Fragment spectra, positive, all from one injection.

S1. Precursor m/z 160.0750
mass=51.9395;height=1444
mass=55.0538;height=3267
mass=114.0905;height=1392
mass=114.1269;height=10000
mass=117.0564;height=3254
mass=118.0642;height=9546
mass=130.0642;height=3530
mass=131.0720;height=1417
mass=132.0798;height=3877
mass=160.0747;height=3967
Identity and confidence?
Precursor loses CO to 132.0798, CH2O to 130.0642, C2H2O to 118.0642. Ion formula C10H10NO+; adduct and structure open. Elutes at 9.3 min.

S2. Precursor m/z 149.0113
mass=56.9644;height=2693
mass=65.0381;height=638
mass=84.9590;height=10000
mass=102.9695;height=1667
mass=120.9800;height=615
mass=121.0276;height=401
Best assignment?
Probably not a sample metabolite as such: calcium adduct ion, CaC3H9O4+. Elutes at 9.3 min.

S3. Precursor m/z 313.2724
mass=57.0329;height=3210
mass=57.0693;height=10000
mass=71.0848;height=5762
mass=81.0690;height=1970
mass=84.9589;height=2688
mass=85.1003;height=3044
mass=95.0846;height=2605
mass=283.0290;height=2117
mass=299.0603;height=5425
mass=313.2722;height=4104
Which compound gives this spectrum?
Tentatively the lipid MG 16:0 (C19H38O4, [M+H-H2O]+). Elutes at 9.3 min.

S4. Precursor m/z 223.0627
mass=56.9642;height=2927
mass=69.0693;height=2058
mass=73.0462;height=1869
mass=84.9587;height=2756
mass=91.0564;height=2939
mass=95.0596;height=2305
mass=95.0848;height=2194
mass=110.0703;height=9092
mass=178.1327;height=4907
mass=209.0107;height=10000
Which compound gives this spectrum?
Low-mass fragments fit 110.0703 C5H8N3+, 95.0848 C7H11+, 95.0596 C5H7N2+, 69.0693 C5H9+. Formula: undetermined. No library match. Elutes at 9.3 min.

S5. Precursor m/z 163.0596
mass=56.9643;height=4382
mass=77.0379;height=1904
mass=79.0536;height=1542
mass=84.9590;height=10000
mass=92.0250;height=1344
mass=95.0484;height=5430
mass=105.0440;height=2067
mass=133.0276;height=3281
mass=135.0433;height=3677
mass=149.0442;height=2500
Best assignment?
Best ion formula, uncertain: C6H11O5+. Some main peaks are unassigned, so the spectrum may be mixed. Elutes at 9.4 min.

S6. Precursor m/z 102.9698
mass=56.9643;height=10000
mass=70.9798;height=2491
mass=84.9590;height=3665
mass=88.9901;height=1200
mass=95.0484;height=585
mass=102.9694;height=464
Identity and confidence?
Probably not a sample metabolite as such: calcium adduct ion, CaCH3O3+. Elutes at 9.4 min.

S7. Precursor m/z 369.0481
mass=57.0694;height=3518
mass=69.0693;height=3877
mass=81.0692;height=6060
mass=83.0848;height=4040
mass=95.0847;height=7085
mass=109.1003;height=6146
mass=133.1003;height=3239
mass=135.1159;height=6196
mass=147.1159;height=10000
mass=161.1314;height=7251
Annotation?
Low-mass fragments fit 161.1314 C12H17+, 147.1159 C11H15+, 135.1159 C10H15+, 109.1003 C8H13+, 95.0847 C7H11+, 83.0848 C6H11+, 81.0692 C6H9+, 69.0693 C5H9+. Formula: undetermined. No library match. Elutes at 9.4 min.

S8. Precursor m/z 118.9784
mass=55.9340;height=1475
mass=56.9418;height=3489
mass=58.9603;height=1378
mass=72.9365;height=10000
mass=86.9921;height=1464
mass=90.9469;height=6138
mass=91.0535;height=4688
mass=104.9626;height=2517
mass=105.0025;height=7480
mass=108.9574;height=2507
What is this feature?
Probably not a sample metabolite as such: iron adduct ion, FeC2H7O2+. Elutes at 9.4 min.

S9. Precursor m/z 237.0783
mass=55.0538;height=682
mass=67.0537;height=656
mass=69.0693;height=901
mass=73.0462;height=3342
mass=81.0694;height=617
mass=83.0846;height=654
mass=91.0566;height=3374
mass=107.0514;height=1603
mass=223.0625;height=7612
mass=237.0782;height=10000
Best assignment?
Reads as siloxane background ion. Elutes at 9.4 min.

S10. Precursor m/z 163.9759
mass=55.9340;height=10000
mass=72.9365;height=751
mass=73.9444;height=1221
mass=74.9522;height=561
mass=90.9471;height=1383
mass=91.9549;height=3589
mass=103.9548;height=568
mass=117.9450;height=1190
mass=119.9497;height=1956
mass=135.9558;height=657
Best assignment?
Reads as inorganic or metal-containing ion. Elutes at 9.4 min.

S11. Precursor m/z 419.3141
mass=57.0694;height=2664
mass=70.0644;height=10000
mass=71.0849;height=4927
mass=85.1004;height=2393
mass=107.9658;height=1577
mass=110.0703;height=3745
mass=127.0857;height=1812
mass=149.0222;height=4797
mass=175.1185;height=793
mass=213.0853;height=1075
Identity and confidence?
Low-mass fragments fit 127.0857 C6H11N2O+, 110.0703 C5H8N3+, 85.1004 C6H13+, 71.0849 C5H11+, 70.0644 C4H8N+, 57.0694 C4H9+. Formula: undetermined. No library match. Elutes at 9.4 min.

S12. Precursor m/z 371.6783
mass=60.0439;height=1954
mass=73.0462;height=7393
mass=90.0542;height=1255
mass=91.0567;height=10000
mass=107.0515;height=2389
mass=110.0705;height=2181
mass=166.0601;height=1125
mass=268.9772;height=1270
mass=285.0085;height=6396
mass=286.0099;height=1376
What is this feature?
Low-mass fragments fit 110.0705 C5H8N3+, 90.0542 C3H8NO2+, 60.0439 C2H6NO+. Formula: undetermined. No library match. Elutes at 9.4 min.

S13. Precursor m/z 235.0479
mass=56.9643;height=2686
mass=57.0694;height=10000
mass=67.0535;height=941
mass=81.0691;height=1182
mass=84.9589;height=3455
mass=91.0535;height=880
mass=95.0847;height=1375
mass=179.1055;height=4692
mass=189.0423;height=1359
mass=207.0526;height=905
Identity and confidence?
Precursor loses CH2O2 to 189.0423. Low-mass fragments fit 81.0691 C6H9+, 67.0535 C5H7+, 57.0694 C4H9+. Formula: undetermined. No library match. Elutes at 9.5 min.

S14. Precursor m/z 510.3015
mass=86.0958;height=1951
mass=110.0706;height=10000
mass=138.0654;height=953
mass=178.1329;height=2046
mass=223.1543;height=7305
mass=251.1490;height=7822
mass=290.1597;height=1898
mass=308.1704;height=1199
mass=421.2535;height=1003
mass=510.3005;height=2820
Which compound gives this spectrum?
[M+H]+ of C23H39N7O6; a weak lead is CC(C)CC(NC(=O)CNC(=O)C(CC(C)C)NC(=O)C(N)Cc1cnc[nH]1)C(=O)NC(C)C(=O)O or something close to it. Likely class: Polypeptides. Elutes at 9.5 min.
Candidates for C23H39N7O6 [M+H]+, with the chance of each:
CC(C)CC(NC(=O)CNC(=O)C(CC(C)C)NC(=O)C(N)Cc1cnc[nH]1)C(=O)NC(C)C(=O)O 32%
CCC(C)C(NC(=O)C(N)Cc1cnc[nH]1)C(=O)NCC(=O)NC(CC(C)C)C(=O)NC(C)C(=O)O (in silico) 3%
something else 65%

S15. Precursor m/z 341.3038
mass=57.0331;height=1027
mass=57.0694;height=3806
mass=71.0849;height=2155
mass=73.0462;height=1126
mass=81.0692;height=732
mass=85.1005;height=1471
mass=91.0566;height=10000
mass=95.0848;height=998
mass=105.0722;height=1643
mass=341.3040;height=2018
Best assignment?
Ion formula C21H41O3+; adduct and structure open. Some main peaks are unassigned, so the spectrum may be mixed. Elutes at 9.5 min.

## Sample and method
Source: Homo sapiens
Instrument: Orbitrap Fusion Lumos
Study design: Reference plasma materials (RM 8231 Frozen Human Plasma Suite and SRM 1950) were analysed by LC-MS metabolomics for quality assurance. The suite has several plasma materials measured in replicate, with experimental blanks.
Run details: method: C18 HSS T3, positive mode; material: plasma (NIST RM 8231 suite); group: suite 3 material B; extract: cold ethanol protein precipitation
Title: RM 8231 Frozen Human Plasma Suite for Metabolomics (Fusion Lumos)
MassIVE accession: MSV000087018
